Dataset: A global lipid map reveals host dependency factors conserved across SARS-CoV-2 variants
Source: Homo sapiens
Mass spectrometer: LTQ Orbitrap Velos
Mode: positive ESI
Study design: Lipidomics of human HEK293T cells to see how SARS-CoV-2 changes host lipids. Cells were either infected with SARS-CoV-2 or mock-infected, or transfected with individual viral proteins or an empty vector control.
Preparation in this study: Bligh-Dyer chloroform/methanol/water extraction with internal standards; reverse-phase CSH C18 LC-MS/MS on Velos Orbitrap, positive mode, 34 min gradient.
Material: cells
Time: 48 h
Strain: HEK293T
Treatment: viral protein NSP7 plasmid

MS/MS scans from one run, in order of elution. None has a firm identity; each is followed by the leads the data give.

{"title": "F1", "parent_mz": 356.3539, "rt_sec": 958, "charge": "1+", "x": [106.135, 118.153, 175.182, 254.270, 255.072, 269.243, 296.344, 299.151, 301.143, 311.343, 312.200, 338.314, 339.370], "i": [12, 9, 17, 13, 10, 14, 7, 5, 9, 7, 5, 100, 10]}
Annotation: Composition C22H46NO2+; not identified further. Much of the strong signal is not assigned to this ion.

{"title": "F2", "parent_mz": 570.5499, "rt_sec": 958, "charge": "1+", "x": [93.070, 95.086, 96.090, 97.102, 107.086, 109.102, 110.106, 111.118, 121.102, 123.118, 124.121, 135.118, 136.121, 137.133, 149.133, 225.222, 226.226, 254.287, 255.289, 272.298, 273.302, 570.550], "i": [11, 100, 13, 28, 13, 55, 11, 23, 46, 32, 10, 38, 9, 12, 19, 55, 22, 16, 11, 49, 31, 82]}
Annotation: Low-mass fragments fit 149.133 C11H17+, 137.133 C10H17+, 135.118 C10H15+, 123.118 C9H15+, 121.102 C9H13+, 111.118 C8H15+, 109.102 C8H13+, 107.086 C8H11+, 97.102 C7H13+, 95.086 C7H11+, 93.070 C7H9+. No formula scored well. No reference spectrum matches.

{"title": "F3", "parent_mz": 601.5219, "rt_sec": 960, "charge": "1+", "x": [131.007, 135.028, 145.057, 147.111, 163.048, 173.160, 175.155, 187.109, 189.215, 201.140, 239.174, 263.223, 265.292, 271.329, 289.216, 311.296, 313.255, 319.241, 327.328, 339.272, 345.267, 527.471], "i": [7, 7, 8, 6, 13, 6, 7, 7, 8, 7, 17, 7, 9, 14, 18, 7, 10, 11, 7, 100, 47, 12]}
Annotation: Best ion formula, uncertain: C39H69O4+. A better scan would help confirm this. Much of the strong signal is not assigned to this ion.

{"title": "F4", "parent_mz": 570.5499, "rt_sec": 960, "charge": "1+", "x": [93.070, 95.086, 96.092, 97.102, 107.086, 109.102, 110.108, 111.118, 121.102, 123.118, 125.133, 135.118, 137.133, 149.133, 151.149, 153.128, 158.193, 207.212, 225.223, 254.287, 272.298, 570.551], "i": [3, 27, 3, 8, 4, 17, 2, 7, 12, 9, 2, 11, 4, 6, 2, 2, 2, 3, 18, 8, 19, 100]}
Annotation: Low-mass fragments fit 153.128 C10H17O+, 151.149 C11H19+, 149.133 C11H17+, 137.133 C10H17+, 135.118 C10H15+, 125.133 C9H17+, 123.118 C9H15+, 121.102 C9H13+, 111.118 C8H15+, 109.102 C8H13+, 107.086 C8H11+, 97.102 C7H13+, 95.086 C7H11+, 93.070 C7H9+. No formula scored well. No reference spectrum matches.

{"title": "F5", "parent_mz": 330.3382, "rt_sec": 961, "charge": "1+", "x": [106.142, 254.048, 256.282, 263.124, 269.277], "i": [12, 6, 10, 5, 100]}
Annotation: Composition C20H44NO2+; not identified further. Much of the strong signal is not assigned to this ion.

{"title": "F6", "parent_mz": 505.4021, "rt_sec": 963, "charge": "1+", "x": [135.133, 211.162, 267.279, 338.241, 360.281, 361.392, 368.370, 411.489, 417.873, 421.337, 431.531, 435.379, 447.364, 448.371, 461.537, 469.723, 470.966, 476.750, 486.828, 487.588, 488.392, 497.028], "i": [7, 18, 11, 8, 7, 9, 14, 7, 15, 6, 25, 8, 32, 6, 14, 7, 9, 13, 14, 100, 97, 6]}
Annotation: Best ion formula, uncertain: C30H53N2O4+. A better scan would help confirm this. Much of the strong signal is not assigned to this ion.

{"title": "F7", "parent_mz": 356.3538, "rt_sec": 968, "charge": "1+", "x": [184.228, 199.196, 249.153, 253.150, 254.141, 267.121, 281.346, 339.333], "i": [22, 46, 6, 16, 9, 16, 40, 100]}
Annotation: Best ion formula, uncertain: C22H46NO2+.

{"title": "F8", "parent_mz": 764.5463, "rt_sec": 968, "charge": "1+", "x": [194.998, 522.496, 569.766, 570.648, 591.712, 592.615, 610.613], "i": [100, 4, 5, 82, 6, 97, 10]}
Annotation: Best ion formula, uncertain: C40H79NO10P+. A better scan would help confirm this. Much of the strong signal is not assigned to this ion.
